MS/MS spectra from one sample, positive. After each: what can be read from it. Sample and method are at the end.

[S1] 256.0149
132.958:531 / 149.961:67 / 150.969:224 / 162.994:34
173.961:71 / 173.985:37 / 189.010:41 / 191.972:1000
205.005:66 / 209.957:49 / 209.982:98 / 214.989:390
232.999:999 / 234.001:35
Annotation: Likely inorganic or metal-containing ion. RT = 0.9 min

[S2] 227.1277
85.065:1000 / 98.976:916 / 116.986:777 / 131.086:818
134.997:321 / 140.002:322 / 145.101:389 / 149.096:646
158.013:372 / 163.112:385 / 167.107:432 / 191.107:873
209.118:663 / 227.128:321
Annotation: C12H19O4+; most likely C12H18O4 as [M+H]+. No structure assigned. RT = 4.7 min.
Annotated peaks: m/z 85.065 C5H9O+; m/z 131.086 C10H11+ loss of C2H8O4; m/z 145.101 C11H13+ loss of CH6O4; m/z 149.096 C10H13O+ loss of C2H6O3; m/z 163.112 C11H15O+ loss of CH2O2 + H2O; m/z 167.107 C10H15O2+ loss of C2H4O2; m/z 191.107 C12H15O2+ loss of 2 H2O; m/z 209.118 C12H17O3+ loss of H2O; m/z 227.128 C12H19O4+ (precursor)
Ranked candidates for C12H18O4 [M+H]+: 12-hydroxyjasmonic acid, O=C(O)CC1CCC(=O)C1CC=CCCO 0.49; 4'-hydroxyjasmonic acid, CC(O)C=CCC1C(=O)CCC1CC(=O)O 0.04; 8-hydroxyjasmonic acid, CCC=CC(O)C1C(=O)CCC1CC(=O)O 0.04; something else 0.43

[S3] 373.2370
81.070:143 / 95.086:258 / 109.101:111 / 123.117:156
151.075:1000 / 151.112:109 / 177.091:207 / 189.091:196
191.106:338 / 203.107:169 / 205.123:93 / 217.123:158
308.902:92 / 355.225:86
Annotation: C23H33O4+; most likely C23H32O4 as [M+H]+. No structure assigned. RT = 7.9 min.
Annotated peaks: m/z 81.070 C6H9+; m/z 95.086 C7H11+; m/z 109.101 C8H13+; m/z 123.117 C9H15+; m/z 151.075 C9H11O2+; m/z 151.112 C10H15O+; m/z 177.091 C11H13O2+; m/z 189.091 C12H13O2+; m/z 191.106 C12H15O2+; m/z 203.107 C13H15O2+; m/z 205.123 C13H17O2+; m/z 217.123 C14H17O2+
Ranked candidates for C23H32O4 [M+H]+: 9'-carboxy-gamma-tocotrienol, CC(=CCCC1(C)CCc2cc(O)c(C)c(C)c2O1)CCC=C(C)C(=O)O 0.29; COc1cc(C)c2c(c1)CCC(C)(CCC=C(C)CC=CC(C)C(=O)O)O2 0.18; COC(=O)C(C)=CCCC(C)=CCCC1(C)CCc2cc(O)cc(C)c2O1 0.03; something else 0.50

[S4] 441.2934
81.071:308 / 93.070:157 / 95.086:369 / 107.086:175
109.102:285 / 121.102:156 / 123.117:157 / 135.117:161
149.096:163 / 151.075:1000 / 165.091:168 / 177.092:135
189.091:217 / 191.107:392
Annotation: Small ions: 135.117 C10H15+, 123.117 C9H15+, 121.102 C9H13+, 109.102 C8H13+, 107.086 C8H11+, 95.086 C7H11+, 93.070 C7H9+, 81.071 C6H9+. RT = 8.3 min

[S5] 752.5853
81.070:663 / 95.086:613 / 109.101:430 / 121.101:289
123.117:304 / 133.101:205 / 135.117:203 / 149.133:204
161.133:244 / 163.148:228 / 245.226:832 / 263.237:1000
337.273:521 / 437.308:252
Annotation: Small ions: 163.148 C12H19+, 161.133 C12H17+, 149.133 C11H17+, 135.117 C10H15+, 133.101 C10H13+, 123.117 C9H15+, 121.101 C9H13+, 109.101 C8H13+, 95.086 C7H11+, 81.070 C6H9+. RT = 8.3 min

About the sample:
Organism or sample type: Mus musculus
MS platform: Q Exactive
Sample metadata: method: C18 reverse phase, positive ESI, Q Exactive; extract: methanol-water (4:1); material: feces; health: healthy
Project: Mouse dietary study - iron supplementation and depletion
